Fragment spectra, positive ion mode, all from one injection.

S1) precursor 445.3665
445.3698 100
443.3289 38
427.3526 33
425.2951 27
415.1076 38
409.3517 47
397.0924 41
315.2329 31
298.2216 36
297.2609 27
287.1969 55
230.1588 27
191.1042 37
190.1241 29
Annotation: Tentative composition C29H49O3+. Some main peaks are unassigned, so the spectrum may be mixed. Retention 7.2 min.

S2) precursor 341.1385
341.1371 59 precursor
323.1272 25 C20H19O4+ (H2O lost)
296.2967 10
270.0827 20
269.0800 67 C16H13O4+ (C4H8O lost)
251.0706 12 C16H11O3+ (C4H10O2 lost)
249.0876 9
238.0760 21
237.0726 31
227.0748 23
223.0733 10
220.0720 13
219.0660 100 C12H11O4+
177.0170 9
Annotation: C20H21O5+; most likely C20H20O5 as [M+H]+. No structure assigned. Estimated probability 0.77. Retention 5.8 min.
Ranked candidates for C20H20O5 [M+H]+: 5,7-Dihydroxy-8-C-(4-hydroxy-3-methyl-2-butenyl)flavanone, CC(=CCc1c(O)cc(O)c2c1OC(c1ccccc1)CC2=O)CO (0.18) | CC1(C)Oc2cc(O)c(C(=O)C=Cc3ccccc3)c(O)c2CC1O (0.06) | other (0.76)

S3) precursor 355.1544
355.1558 13 precursor
299.0531 17
296.0617 3
295.0597 23
281.0453 11
251.0903 7 C13H15O5+
234.0850 14
233.0810 100 C13H13O4+
215.0718 4
205.0850 6 C12H13O3+
201.0571 8
191.0656 4
191.0389 3
179.0358 6
Annotation: Tentative composition C21H23O5+. A better scan would help confirm this. Estimated probability 0.82. Retention 6.1 min.

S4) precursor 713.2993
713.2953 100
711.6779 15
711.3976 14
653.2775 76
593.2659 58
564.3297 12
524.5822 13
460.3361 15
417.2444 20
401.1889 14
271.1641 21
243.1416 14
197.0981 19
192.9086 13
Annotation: Tentative composition C32H50NaO16+. A better scan would help confirm this. Retention 5.9 min.

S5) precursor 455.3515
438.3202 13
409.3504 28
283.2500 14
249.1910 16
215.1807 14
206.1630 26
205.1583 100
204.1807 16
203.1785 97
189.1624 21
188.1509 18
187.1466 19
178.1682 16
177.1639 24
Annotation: Ion formula C30H47O3+; adduct and structure open. Retention 6.7 min.

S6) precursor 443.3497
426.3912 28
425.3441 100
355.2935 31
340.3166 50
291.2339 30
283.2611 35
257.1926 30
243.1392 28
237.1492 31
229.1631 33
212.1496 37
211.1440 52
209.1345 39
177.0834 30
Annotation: Tentative composition C29H47O3+. A better scan would help confirm this. Retention 7.5 min.

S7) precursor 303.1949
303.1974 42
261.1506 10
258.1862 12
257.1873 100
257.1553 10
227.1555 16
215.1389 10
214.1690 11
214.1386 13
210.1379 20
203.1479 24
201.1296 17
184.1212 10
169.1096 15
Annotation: Tentative composition C19H27O3+. Retention 5.8 min.

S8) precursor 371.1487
339.1237 6 C20H19O5+ (CH4O lost)
313.1069 18 C18H17O5+ (C3H6O lost)
299.0894 11
283.0942 4
268.0716 4
267.1071 3
235.0625 5
221.0772 3
217.0452 4
210.0493 6
209.0436 100 C10H9O5+
207.0669 8
195.0293 3
Annotation: Tentative composition C21H23O6+. Estimated probability 0.87. Retention 6.0 min.

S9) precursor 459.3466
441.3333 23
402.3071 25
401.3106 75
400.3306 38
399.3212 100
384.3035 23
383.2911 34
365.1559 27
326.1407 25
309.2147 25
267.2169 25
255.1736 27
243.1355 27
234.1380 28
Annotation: Tentative composition C29H47O4+. Some main peaks are unassigned, so the spectrum may be mixed. Retention 6.0 min.

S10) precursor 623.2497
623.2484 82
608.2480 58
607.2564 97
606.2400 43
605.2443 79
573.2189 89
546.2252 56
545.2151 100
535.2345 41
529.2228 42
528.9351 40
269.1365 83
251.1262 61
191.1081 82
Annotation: Tentative composition C35H35N4O7+. Retention 7.3 min.

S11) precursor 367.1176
357.1904 8
331.1753 8
321.1190 12
304.1213 7
303.2163 9
297.0750 11 C17H13O5+ (C4H6O lost)
245.0456 15
235.0590 37 C12H11O5+
233.1410 10
220.0954 13
218.0542 15
217.0488 100 C12H9O4+
207.0229 8
202.0212 18
Annotation: Tentative composition C21H19O6+. Estimated probability 0.59. Retention 5.8 min.

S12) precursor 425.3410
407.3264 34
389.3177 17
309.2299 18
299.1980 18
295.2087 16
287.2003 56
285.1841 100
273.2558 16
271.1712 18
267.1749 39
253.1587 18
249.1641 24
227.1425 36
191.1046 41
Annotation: Ion formula C29H45O2+; adduct and structure open. Retention 6.1 min.

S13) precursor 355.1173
255.0829 6
252.0604 7
251.0560 78 C12H11O6+
234.0489 13
233.0427 32
206.0459 5
205.0490 27 C11H9O4+
197.0054 6
194.0201 14 C9H6O5+•
193.0136 100 C9H5O5+
191.0439 10
179.9976 6
178.9980 22
177.0672 5
Annotation: Tentative composition C20H19O6+. A better scan would help confirm this. Estimated probability 0.80. Retention 5.8 min.

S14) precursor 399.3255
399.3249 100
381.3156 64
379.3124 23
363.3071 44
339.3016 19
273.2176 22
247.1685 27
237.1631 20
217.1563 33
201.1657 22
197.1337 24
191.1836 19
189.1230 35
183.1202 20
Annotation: Ion formula C27H43O2+; adduct and structure open. Retention 6.1 min.

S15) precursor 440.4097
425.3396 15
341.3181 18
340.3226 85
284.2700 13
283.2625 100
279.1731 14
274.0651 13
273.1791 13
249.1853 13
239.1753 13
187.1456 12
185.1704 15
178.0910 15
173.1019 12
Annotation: Tentative composition C27H54NO3+. Retention 7.4 min.

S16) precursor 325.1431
270.0867 26
269.0795 100 C16H13O4+ (C4H8 lost)
267.0646 4 C16H11O4+ (C4H10 lost)
252.0728 5
251.0680 11
227.0721 6
225.0491 3
224.0758 4
223.0707 5
221.0787 4
205.0827 4
197.0656 7
191.0310 10
165.0201 9
Annotation: C20H21O4+; most likely C20H20O4 as [M+H]+. No structure assigned. Estimated probability 0.89. Retention 6.6 min.

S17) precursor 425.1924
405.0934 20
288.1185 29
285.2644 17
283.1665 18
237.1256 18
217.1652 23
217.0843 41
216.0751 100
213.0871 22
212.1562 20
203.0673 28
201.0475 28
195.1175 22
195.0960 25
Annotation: Tentative composition C23H30NaO6+. Some main peaks are unassigned, so the spectrum may be mixed. Retention 6.7 min.

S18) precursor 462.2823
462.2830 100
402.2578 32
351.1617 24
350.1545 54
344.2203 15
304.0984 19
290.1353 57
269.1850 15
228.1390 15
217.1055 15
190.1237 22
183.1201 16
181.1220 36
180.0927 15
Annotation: Tentative composition C24H41NNaO6+. A better scan would help confirm this. Retention 7.5 min.

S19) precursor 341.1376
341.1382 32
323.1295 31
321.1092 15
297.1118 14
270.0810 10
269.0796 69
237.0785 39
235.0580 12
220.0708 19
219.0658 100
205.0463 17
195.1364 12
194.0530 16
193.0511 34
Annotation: C20H21O5+; most likely C20H20O5 as [M+H]+. No structure assigned. Retention 5.8 min.

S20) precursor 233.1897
233.1891 100 precursor
218.1642 53
217.2041 4
217.1594 91 C15H21O+ (CH4 lost)
203.1438 7 C14H19O+ (C2H6 lost)
201.1202 13
189.1352 6
175.1440 11
175.1126 9
Annotation: Tentative composition C16H25O+. Estimated probability 0.68. Retention 7.2 min.

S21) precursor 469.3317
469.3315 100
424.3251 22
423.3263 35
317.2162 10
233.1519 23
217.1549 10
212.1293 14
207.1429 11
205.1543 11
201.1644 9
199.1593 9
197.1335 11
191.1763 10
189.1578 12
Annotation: Tentative composition C30H45O4+. Retention 7.0 min.

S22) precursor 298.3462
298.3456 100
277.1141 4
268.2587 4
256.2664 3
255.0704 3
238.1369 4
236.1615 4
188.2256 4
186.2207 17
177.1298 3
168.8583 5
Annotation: Tentative composition C20H44N+. Retention 6.9 min.

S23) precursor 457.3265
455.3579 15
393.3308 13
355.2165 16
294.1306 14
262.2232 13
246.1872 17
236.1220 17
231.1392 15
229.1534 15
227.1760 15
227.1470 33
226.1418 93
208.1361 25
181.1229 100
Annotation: Tentative composition C24H45N2O6+. Retention 7.5 min.

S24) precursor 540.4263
540.4223 7 precursor
519.2700 4
341.3214 20
340.3215 100 C21H42NO2+
307.1932 5
301.2941 4
284.2693 8
283.2627 19 C18H35O2+
266.1113 4
263.1197 4
238.1557 4
237.1419 5
207.1398 5
178.0659 6 C13H8N+
Annotation: Tentative composition C31H58NO6+. Estimated probability 0.79. Retention 7.5 min.

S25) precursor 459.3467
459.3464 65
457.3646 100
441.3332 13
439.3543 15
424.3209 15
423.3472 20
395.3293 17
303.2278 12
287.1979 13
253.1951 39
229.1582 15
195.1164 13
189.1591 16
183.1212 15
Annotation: Tentative composition C29H47O4+. Retention 6.9 min.

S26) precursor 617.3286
615.3779 14
615.1633 14
561.6005 15
560.2905 17
478.2530 14 C21H38N2O10+•
355.2219 14 C18H31N2O5+
319.1418 14 C17H21NO5+•
254.1917 14
240.2026 13
240.1708 100
212.1397 21
201.1479 14 C11H21O3+
199.1119 15 C14H15O+
179.0807 29 C9H11N2O2+
Annotation: Tentative composition C29H49N2O12+. Another ion of the same compound would help confirm this. Estimated probability 0.59. Retention 5.9 min.

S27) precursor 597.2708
597.2711 51 precursor
595.3889 19
579.2525 18
565.2463 61 C33H33N4O5+ (CH4O lost)
554.2845 39
553.2802 47 C33H37N4O4+ (CO2 lost)
535.2625 22
522.2452 16 C28H34N4O6+•
521.2516 50
519.2477 18 C30H35N2O6+ (C4H2N2 lost)
504.2484 49 C29H34N3O5+ (C5H3NO lost)
503.2403 100
483.2993 19
300.0900 16 C19H12N2O2+•
Annotation: Tentative composition C34H37N4O6+. Class: Tetrapyrroles and derivatives. Estimated probability 0.57. Retention 7.4 min.

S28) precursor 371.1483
371.1494 6 precursor
339.1235 9 C20H19O5+ (CH4O lost)
311.1272 16 C19H19O4+ (C2H4O2 lost)
300.0930 17
299.0907 100 C17H15O5+ (C4H8O lost)
297.1117 7 C18H17O4+ (C3H6O2 lost)
281.0874 3
235.0590 26 C12H11O5+
217.0483 5 C12H9O4+
207.0666 16
195.0290 30 C9H7O5+
193.0474 9
Annotation: C21H23O6+; most likely C21H22O6 as [M+H]+. No structure assigned. Estimated probability 0.83. Retention 5.8 min.

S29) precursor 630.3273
371.2137 6
353.1993 4
335.1875 3
319.2224 8
221.1184 14
206.0962 4
196.1056 13
195.1016 100 C11H15O3+
194.0918 3
193.0850 35 C11H13O3+
192.0765 5
180.0789 4
Annotation: C34H48NO10+; most likely C34H44O10 as [M+NH4]+. No structure assigned. Estimated probability 0.82. Retention 7.1 min.
Ranked candidates for C34H44O10 [M+NH4]+: CC=Cc1cc(OC)c(OC(C)Cc2cc(OC)c(OC(C)C(O)c3cc(OC)c(OC)c(OC)c3)c(OC)c2)c(OC)c1 (in silico) (0.12) | other (0.88)

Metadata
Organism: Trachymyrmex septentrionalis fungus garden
Mass spectrometer: maXis
Material: fungus garden
Method: C18 reversed phase, ESI, maXis Q-TOF
Extract: dichloromethane/methanol
Data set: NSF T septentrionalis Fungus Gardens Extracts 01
